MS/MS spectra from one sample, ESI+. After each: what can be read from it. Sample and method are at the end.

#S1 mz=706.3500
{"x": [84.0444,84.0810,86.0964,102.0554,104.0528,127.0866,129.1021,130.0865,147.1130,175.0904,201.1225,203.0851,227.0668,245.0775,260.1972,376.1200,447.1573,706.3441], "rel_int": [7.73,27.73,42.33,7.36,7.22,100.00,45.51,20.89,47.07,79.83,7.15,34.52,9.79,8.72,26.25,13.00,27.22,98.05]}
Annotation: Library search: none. No confident formula. Low-mass fragments fit 147.1130 C6H15N2O2+, 130.0865 C6H12NO2+, 129.1021 C6H13N2O+, 127.0866 C6H11N2O+, 102.0554 C4H8NO2+, 86.0964 C5H12N+, 84.0810 C5H10N+, 84.0444 C4H6NO+. Possible markers: 86.0964 (leucine or isoleucine immonium), 84.0810 (lysine or pipecolate immonium). Observed at 1.4 min.

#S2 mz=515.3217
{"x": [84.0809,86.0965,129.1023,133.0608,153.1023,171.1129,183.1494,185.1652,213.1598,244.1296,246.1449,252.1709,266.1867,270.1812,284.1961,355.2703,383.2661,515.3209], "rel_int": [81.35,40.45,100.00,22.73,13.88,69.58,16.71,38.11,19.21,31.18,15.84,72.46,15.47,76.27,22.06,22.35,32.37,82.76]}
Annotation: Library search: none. Ranked ion formulas (unconfirmed): C28H43N4O5+ (score 0.16, explains 96%). Low-mass fragments fit 171.1129 C8H15N2O2+, 153.1023 C8H13N2O+, 129.1023 C6H13N2O+, 86.0965 C5H12N+, 84.0809 C5H10N+. Possible markers: 86.0965 (leucine or isoleucine immonium), 84.0809 (lysine or pipecolate immonium). Observed at 1.4 min.

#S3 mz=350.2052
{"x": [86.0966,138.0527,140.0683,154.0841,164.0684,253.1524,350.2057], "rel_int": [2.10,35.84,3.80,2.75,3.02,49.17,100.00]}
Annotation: Ion C16H29N3NaO4+, likely [M+Na]+ of C16H29N3O4; structure open. Likely class: Carboxylic acids and derivatives. Confidence 0.99. Observed at 1.6 min.
Annotated peaks: 350.2057: C16H29N3NaO4+ precursor; 253.1524: C11H22N2NaO3+ (loss of C5H7NO); 164.0684: C7H11NNaO2+; 154.0841: C6H13NNaO2+; 140.0683: C5H11NNaO2+; 138.0527: C5H9NNaO2+; 86.0966: C5H12N+
Ranked candidates for C16H29N3O4 [M+Na]+: Val-Leu-Pro, CC(C)CC(NC(=O)C(N)C(C)C)C(=O)N1CCCC1C(=O)O: 0.22; Val-Ile-Pro, CCC(C)C(NC(=O)C(N)C(C)C)C(=O)N1CCCC1C(=O)O: 0.14; something else: 0.64

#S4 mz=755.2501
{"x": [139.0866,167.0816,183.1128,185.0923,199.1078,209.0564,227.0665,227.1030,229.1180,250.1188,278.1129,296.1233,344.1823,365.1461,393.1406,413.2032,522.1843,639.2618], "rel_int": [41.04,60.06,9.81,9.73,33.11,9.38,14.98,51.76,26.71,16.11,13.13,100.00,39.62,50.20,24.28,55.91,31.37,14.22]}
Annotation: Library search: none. No confident formula. Low-mass fragments fit 167.0816 C8H11N2O2+, 139.0866 C7H11N2O+. Observed at 1.4 min.

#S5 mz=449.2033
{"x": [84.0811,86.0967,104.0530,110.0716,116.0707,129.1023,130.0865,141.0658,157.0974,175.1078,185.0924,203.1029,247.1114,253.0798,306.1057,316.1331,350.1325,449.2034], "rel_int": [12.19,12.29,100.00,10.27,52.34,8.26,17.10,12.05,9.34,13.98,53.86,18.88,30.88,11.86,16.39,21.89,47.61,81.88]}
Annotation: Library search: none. No confident formula. Low-mass fragments fit 157.0974 C7H13N2O2+, 141.0658 C6H9N2O2+, 130.0865 C6H12NO2+, 129.1023 C6H13N2O+, 116.0707 C5H10NO2+, 110.0716 C5H8N3+, 86.0967 C5H12N+, 84.0811 C5H10N+. Observed at 1.5 min.

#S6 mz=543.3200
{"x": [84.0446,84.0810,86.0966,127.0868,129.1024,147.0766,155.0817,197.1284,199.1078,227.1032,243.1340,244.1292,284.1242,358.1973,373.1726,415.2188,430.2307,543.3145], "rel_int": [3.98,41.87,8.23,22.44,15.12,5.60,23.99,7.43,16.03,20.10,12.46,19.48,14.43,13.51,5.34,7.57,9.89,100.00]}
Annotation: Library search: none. No confident formula. Low-mass fragments fit 155.0817 C7H11N2O2+, 147.0766 C5H11N2O3+, 129.1024 C6H13N2O+, 127.0868 C6H11N2O+, 86.0966 C5H12N+, 84.0810 C5H10N+, 84.0446 C4H6NO+. Possible markers: 86.0966 (leucine or isoleucine immonium), 84.0810 (lysine or pipecolate immonium). Observed at 1.5 min.

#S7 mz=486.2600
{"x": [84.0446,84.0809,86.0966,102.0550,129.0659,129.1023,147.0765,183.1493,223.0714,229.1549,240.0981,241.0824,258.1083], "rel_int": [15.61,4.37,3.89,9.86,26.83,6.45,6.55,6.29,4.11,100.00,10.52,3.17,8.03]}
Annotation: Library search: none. Ranked ion formulas (unconfirmed): C26H36N3O6+ (score 0.40, explains 98%). Low-mass fragments fit 147.0765 C5H11N2O3+, 129.1023 C6H13N2O+, 129.0659 C5H9N2O2+, 102.0550 C4H8NO2+, 84.0446 C4H6NO+. Possible markers: 84.0446 (glutamate or glutamine fragment). Observed at 1.4 min.

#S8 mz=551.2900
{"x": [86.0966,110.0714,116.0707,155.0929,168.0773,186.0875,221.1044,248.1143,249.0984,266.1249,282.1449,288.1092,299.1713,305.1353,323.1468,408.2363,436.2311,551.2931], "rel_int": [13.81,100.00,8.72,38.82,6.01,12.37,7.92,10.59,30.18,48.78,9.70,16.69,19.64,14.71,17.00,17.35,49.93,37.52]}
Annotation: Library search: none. No confident formula. Low-mass fragments fit 168.0773 C7H10N3O2+, 155.0929 C6H11N4O+, 116.0707 C5H10NO2+, 110.0714 C5H8N3+, 86.0966 C5H12N+. Possible markers: 110.0714 (histidine immonium). Observed at 1.5 min.

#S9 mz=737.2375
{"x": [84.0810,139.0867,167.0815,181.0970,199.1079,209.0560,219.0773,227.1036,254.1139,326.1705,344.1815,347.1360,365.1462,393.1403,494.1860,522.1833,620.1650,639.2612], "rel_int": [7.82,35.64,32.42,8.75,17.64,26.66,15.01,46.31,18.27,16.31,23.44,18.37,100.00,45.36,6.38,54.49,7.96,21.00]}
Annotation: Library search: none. Ranked ion formulas (unconfirmed): C28H41N4O19+ (score 0.09, explains 95%). Mass differences fit H3PO4 to 639.2612. Low-mass fragments fit 167.0815 C8H11N2O2+, 139.0867 C7H11N2O+, 84.0810 C5H10N+. Observed at 1.6 min.

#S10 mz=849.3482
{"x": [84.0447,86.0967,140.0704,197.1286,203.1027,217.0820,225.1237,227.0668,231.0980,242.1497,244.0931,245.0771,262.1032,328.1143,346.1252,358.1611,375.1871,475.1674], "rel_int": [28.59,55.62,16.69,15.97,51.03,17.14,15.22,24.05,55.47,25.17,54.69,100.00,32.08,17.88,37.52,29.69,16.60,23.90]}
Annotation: Ion C33H53N8O18+, likely [M+H]+ of C33H52N8O18; structure open. Confidence 0.86. Observed at 1.5 min.
Annotated peaks: 358.1611: C15H24N3O7+; 328.1143: C13H18N3O7+; 262.1032: C9H16N3O6+; 245.0771: C9H13N2O6+; 244.0931: C9H14N3O5+; 242.1497: C11H20N3O3+; 231.0980: C9H15N2O5+; 227.0668: C9H11N2O5+; 225.1237: C11H17N2O3+; 217.0820: C8H13N2O5+; 203.1027: C8H15N2O4+; 197.1286: C10H17N2O2+; 140.0704: C7H10NO2+; 86.0967: C5H12N+; 84.0447: C4H6NO+

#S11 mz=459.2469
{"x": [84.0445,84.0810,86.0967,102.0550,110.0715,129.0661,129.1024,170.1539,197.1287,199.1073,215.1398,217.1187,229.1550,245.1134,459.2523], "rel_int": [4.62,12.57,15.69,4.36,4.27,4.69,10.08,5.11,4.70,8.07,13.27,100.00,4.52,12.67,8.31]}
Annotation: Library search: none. No confident formula. Low-mass fragments fit 170.1539 C10H20NO+, 129.1024 C6H13N2O+, 86.0967 C5H12N+, 84.0810 C5H10N+. Possible markers: 86.0967 (leucine or isoleucine immonium). Observed at 1.4 min.

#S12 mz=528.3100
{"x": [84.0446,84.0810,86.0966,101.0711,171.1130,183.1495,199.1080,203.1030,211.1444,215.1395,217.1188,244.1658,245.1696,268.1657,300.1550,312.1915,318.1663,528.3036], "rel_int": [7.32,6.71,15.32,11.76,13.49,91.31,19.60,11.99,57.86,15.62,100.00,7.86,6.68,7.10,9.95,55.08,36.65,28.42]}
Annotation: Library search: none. Ranked ion formulas (unconfirmed): C26H46N3O6S+ (score 0.13, explains 94%). Low-mass fragments fit 171.1130 C8H15N2O2+, 101.0711 C4H9N2O+, 86.0966 C5H12N+, 84.0810 C5H10N+, 84.0446 C4H6NO+. Possible markers: 86.0966 (leucine or isoleucine immonium). Observed at 1.5 min.

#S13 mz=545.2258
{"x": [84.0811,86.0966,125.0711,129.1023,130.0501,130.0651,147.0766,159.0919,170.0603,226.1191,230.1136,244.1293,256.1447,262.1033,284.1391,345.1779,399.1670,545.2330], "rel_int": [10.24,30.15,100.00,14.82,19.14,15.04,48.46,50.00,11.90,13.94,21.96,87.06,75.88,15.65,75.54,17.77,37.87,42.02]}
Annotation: Ion formula probably C26H33N4O9+. This spectrum alone may not be enough to confirm it. Confidence 0.54. Observed at 1.5 min.
Annotated peaks: 399.1670: C20H23N4O5+; 345.1779: C14H25N4O6+; 284.1391: C16H18N3O2+; 262.1033: C9H16N3O6+; 256.1447: C15H18N3O+; 244.1293: C10H18N3O4+; 230.1136: C9H16N3O4+; 226.1191: C10H16N3O3+; 170.0603: C11H8NO+; 159.0919: C10H11N2+; 147.0766: C5H11N2O3+; 130.0651: C9H8N+; 130.0501: C5H8NO3+; 129.1023: C6H13N2O+; 125.0711: C6H9N2O+; 86.0966: C5H12N+; 84.0811: C5H10N+
Ranked candidates for C26H32N4O9 [M+H]+: NC(CCC(=O)O)C(=O)NC(CO)C(=O)NC(Cc1ccc(O)cc1)C(=O)NC(Cc1ccccc1)C(=O)O (in silico): 0.10; something else: 0.90

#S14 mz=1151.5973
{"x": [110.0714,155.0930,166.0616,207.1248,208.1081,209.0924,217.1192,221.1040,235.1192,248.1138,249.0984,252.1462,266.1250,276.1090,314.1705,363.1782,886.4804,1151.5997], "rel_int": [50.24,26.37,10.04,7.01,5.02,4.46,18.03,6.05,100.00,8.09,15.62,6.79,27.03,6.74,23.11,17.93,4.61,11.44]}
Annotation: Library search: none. No confident formula. Low-mass fragments fit 155.0930 C6H11N4O+, 110.0714 C5H8N3+. Possible markers: 110.0714 (histidine immonium). Observed at 1.6 min.

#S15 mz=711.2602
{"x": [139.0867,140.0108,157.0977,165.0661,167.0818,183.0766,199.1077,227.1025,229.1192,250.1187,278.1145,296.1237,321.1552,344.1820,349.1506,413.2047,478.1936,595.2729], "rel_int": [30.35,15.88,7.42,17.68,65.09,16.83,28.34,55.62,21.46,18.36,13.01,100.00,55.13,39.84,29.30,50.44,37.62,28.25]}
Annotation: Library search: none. No confident formula. Low-mass fragments fit 167.0818 C8H11N2O2+, 157.0977 C7H13N2O2+, 139.0867 C7H11N2O+. Observed at 1.4 min.

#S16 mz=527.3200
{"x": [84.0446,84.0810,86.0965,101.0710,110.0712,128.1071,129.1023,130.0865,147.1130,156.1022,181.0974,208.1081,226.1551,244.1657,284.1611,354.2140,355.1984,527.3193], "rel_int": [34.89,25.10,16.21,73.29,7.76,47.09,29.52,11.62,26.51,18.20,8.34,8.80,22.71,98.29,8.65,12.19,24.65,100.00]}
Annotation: Ion formula probably C24H43N6O7+. Confidence 0.58. Observed at 1.5 min.
Annotated peaks: 527.3193: C24H43N6O7+ precursor; 355.1984: C16H27N4O5+; 354.2140: C16H28N5O4+; 284.1611: C13H22N3O4+; 244.1657: C11H22N3O3+; 226.1551: C11H20N3O2+; 208.1081: C10H14N3O2+; 181.0974: C9H13N2O2+; 156.1022: C8H14NO2+; 147.1130: C6H15N2O2+; 130.0865: C6H12NO2+; 129.1023: C6H13N2O+; 128.1071: C7H14NO+; 110.0712: C5H8N3+; 101.0710: C4H9N2O+; 86.0965: C5H12N+; 84.0810: C5H10N+; 84.0446: C4H6NO+

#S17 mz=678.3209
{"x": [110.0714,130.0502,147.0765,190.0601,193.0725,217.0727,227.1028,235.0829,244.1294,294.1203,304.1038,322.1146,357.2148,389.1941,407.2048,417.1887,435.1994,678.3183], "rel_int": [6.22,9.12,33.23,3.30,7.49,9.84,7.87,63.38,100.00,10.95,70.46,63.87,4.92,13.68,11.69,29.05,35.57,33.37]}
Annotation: Ion formula probably C29H44N9O10+. Likely class: Polypeptides. Confidence 0.85. Observed at 1.5 min.
Annotated peaks: 678.3183: C29H44N9O10+ precursor; 435.1994: C19H27N6O6+; 407.2048: C18H27N6O5+; 389.1941: C18H25N6O4+; 294.1203: C12H16N5O4+; 244.1294: C10H18N3O4+; 235.0829: C10H11N4O3+; 227.1028: C10H15N2O4+; 217.0727: C10H9N4O2+; 193.0725: C8H9N4O2+; 147.0765: C5H11N2O3+; 130.0502: C5H8NO3+; 110.0714: C5H8N3+

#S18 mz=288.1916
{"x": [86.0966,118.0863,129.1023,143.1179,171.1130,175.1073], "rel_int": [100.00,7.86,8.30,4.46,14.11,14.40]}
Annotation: Tentatively Ile-Gly-Val, CCC(C)C(N)C(=O)NCC(=O)NC(C(=O)O)C(C)C or a related isomer (C13H25N3O4, [M+H]+). Likely class: Polypeptides. Confidence 0.57. Observed at 1.6 min.
Annotated peaks: 175.1073: C7H15N2O3+; 171.1130: C8H15N2O2+; 143.1179: C7H15N2O+; 129.1023: C6H13N2O+; 118.0863: C5H12NO2+; 86.0966: C5H12N+
Ranked candidates for C13H25N3O4 [M+H]+: Ile-Gly-Val, CCC(C)C(N)C(=O)NCC(=O)NC(C(=O)O)C(C)C: 0.57; Leu-Gly-Val, CC(C)CC(N)C(=O)NCC(=O)NC(C(=O)O)C(C)C: 0.06; something else: 0.37

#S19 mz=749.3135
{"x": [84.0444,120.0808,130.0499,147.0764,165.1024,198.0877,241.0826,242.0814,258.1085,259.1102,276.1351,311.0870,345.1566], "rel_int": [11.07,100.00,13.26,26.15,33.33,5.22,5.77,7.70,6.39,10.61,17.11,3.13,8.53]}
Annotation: Ion formula probably C32H45N8O13+. Confidence 0.89. Observed at 1.4 min.
Annotated peaks: 276.1351: C14H18N3O3+; 259.1102: C17H13N3+•; 258.1085: C10H16N3O5+; 242.0814: C14H12NO3+; 198.0877: C8H12N3O3+; 165.1024: C9H13N2O+; 147.0764: C5H11N2O3+; 130.0499: C5H8NO3+; 120.0808: C8H10N+; 84.0444: C4H6NO+

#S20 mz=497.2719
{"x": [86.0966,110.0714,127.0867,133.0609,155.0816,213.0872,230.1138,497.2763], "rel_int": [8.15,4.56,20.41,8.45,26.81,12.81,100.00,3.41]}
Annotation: Tentatively CCC(C)C(NC(=O)C1CCCN1C(=O)CN)C(=O)N1CCCC1C(=O)NC(CC(N)=O)C(=O)O or a related isomer (C22H36N6O7, [M+H]+). Likely class: Polypeptides. Confidence 0.52. Observed at 1.6 min.
Annotated peaks: 497.2763: C22H37N6O7+ precursor; 230.1138: C9H16N3O4+; 213.0872: C9H13N2O4+; 155.0816: C7H11N2O2+; 133.0609: C4H9N2O3+; 127.0867: C6H11N2O+; 110.0714: C5H8N3+; 86.0966: C5H12N+
Ranked candidates for C22H36N6O7 [M+H]+: CCC(C)C(NC(=O)C1CCCN1C(=O)CN)C(=O)N1CCCC1C(=O)NC(CC(N)=O)C(=O)O: 0.30; CC(C)CC(NC(=O)C1CCCN1C(=O)CN)C(=O)N1CCCC1C(=O)NC(CC(N)=O)C(=O)O (in silico): 0.10; something else: 0.60

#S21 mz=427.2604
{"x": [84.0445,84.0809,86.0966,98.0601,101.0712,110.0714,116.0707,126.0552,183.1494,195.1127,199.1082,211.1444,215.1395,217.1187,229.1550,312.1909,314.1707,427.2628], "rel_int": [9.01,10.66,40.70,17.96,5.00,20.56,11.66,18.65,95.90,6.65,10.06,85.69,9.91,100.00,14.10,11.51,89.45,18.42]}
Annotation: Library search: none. No confident formula. Low-mass fragments fit 126.0552 C6H8NO2+, 116.0707 C5H10NO2+, 110.0714 C5H8N3+, 98.0601 C5H8NO+, 86.0966 C5H12N+, 84.0809 C5H10N+, 84.0445 C4H6NO+. Possible markers: 110.0714 (histidine immonium), 86.0966 (leucine or isoleucine immonium). Observed at 1.4 min.

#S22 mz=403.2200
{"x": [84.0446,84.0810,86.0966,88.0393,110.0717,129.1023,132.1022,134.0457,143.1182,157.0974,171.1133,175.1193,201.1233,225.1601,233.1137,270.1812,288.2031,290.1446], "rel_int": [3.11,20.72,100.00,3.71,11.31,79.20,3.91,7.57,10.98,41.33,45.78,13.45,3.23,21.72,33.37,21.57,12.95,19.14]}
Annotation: Ion formula probably C17H31N4O7+. This spectrum alone may not be enough to confirm it. Confidence 0.62. Observed at 1.4 min.
Annotated peaks: 270.1812: C13H24N3O3+; 233.1137: C9H17N2O5+; 225.1601: C12H21N2O2+; 175.1193: C6H15N4O2+; 171.1133: C8H15N2O2+; 157.0974: C7H13N2O2+; 143.1182: C7H15N2O+; 134.0457: C4H8NO4+; 129.1023: C6H13N2O+; 110.0717: C5H8N3+; 86.0966: C5H12N+; 84.0810: C5H10N+

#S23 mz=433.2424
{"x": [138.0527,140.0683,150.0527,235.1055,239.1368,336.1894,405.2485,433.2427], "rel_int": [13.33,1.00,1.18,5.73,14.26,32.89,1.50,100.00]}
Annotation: Tentatively CC(C)C(N)C(=O)NC(C(=O)N1CCCC1C(=O)N1CCCC1C(=O)O)C(C)C or a related isomer (C20H34N4O5, [M+Na]+). Likely class: Polypeptides. Confidence 0.67. Observed at 1.5 min.
Annotated peaks: 433.2427: C20H34N4NaO5+ precursor; 405.2485: C19H34N4NaO4+ (loss of CO); 336.1894: C15H27N3NaO4+ (loss of C5H7NO); 239.1368: C10H20N2NaO3+; 235.1055: C10H16N2NaO3+; 138.0527: C5H9NNaO2+
Ranked candidates for C20H34N4O5 [M+Na]+: CC(C)C(N)C(=O)NC(C(=O)N1CCCC1C(=O)N1CCCC1C(=O)O)C(C)C: 0.67; something else: 0.33

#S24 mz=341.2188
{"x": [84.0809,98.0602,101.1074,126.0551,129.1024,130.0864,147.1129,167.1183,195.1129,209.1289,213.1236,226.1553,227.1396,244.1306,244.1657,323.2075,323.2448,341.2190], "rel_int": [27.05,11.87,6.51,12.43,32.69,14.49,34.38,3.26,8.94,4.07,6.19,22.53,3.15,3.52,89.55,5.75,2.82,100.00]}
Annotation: Likely prolylprolyllysine, NCCCCC(NC(=O)C1CCCN1C(=O)C1CCCN1)C(=O)O or a close isomer (C16H28N4O4, [M+H]+). Likely class: Polypeptides. Confidence 0.89. Observed at 1.6 min.
Annotated peaks: 341.2190: C16H29N4O4+ precursor; 323.2075: C16H27N4O3+ (loss of H2O); 244.1657: C11H22N3O3+ (loss of C5H7NO); 226.1553: C11H20N3O2+; 213.1236: C10H17N2O3+; 209.1289: C11H17N2O2+; 195.1129: C10H15N2O2+; 147.1129: C6H15N2O2+; 130.0864: C6H12NO2+; 129.1024: C6H13N2O+; 126.0551: C6H8NO2+; 101.1074: C5H13N2+; 98.0602: C5H8NO+; 84.0809: C5H10N+
Ranked candidates for C16H28N4O4 [M+H]+: prolylprolyllysine, NCCCCC(NC(=O)C1CCCN1C(=O)C1CCCN1)C(=O)O: 0.45; something else: 0.55

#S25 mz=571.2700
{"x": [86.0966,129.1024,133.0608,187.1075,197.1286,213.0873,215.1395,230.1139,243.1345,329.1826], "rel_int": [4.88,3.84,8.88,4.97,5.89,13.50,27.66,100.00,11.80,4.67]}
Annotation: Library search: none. No confident formula. Observed at 1.5 min.

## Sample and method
Sample origin: Bacillus subtilis
MS platform: Q Exactive
Medium: LB
Dataset: Bacilus subtilis fungus interaction II
Tags: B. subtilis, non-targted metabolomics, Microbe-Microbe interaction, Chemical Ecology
